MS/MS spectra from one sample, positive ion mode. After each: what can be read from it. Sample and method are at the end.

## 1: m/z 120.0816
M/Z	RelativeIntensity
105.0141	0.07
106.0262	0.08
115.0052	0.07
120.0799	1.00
The ion is C8H10N+. This scan alone may not settle the call. Elutes at 33 s.

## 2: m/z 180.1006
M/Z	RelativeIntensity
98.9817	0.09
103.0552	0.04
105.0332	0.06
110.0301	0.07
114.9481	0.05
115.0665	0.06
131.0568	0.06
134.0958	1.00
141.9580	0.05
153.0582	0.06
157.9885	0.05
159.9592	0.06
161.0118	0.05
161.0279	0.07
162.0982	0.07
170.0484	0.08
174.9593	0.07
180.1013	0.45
C10H14NO2+; most likely C10H13NO2 as [M+H]+. No structure assigned. Elutes at 34 s.
Annotated peaks: 103.0552: C8H7+ (loss of C2H7NO2) | 105.0332: C7H5O+ (loss of C3H9NO) | 134.0958: C9H12N+ (loss of CH2O2) | 180.1013: C10H14NO2+ (precursor)

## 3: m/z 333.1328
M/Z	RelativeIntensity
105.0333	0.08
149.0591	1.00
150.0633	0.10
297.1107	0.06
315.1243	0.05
Best ion formula, uncertain: C18H21O6+. Another ion of the same compound would help confirm this. Elutes at 129 s.
Annotated peaks: 105.0333: C7H5O+ | 149.0591: C9H9O2+ (loss of C9H12O4) | 297.1107: C18H17O4+ (loss of 2 H2O) | 315.1243: C18H19O5+ (loss of H2O)

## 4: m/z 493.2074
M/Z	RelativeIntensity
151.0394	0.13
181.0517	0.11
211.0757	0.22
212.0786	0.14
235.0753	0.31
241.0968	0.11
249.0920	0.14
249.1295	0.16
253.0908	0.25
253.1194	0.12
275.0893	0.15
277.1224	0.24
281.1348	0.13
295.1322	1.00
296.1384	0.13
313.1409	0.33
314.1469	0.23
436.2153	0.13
Best ion formula, uncertain: C25H33O10+. Elutes at 156 s.
Annotated peaks: 151.0394: C8H7O3+ | 211.0757: C14H11O2+ | 235.0753: C16H11O2+ | 249.0920: C17H13O2+ | 253.0908: C9H17O8+ | 275.0893: C15H15O5+ | 295.1322: C19H19O3+ (loss of C6H14O7) | 313.1409: C19H21O4+ (loss of C6H12O6)

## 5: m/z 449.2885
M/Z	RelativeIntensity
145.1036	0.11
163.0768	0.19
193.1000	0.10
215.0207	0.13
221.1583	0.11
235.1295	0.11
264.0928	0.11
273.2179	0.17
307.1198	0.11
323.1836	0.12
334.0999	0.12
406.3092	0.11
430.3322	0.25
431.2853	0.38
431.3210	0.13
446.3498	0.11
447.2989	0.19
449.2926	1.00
Formula: undetermined. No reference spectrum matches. Elutes at 232 s.

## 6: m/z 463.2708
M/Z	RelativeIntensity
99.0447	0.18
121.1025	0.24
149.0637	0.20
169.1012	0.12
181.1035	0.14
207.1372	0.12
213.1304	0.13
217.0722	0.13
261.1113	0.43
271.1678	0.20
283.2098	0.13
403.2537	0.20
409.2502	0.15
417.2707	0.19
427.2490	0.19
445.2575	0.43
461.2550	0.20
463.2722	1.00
The ion is C26H39O7+. This scan alone may not settle the call. Elutes at 258 s.

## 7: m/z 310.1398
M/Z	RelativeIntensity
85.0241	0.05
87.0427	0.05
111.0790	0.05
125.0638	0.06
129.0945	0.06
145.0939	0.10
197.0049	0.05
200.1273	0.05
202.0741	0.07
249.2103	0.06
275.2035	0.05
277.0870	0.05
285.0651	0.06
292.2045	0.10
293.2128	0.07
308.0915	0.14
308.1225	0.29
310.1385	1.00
The ion is C17H21NNaO3+. Another ion of the same compound would help confirm this. Elutes at 290 s.

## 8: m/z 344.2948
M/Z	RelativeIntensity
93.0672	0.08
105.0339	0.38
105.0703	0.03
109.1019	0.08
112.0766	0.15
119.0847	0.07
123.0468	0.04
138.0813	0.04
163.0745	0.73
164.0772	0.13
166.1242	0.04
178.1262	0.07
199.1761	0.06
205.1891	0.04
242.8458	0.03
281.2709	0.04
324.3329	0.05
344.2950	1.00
Small ions: 112.0766 C6H10NO+, 109.1019 C8H13+. Formula: undetermined. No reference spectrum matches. Elutes at 458 s.

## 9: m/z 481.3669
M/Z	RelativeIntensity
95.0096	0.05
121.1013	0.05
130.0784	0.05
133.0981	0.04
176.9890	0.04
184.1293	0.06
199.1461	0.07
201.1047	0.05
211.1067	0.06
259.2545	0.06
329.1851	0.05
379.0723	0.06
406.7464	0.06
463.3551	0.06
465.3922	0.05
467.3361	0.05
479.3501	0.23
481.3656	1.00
Neutral losses: H2O to 463.3551. Small ions: 121.1013 C9H13+. Formula: undetermined. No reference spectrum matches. Elutes at 484 s.

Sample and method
Organism or sample type: Homo sapiens
Instrument: maXis
Study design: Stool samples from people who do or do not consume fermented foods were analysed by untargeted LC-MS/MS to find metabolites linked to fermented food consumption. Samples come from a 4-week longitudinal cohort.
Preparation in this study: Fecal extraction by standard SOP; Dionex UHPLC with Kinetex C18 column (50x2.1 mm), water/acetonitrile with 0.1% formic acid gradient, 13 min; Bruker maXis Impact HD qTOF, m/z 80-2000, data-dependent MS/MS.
This injection: material: feces
Data set: Danone fermentation study
MassIVE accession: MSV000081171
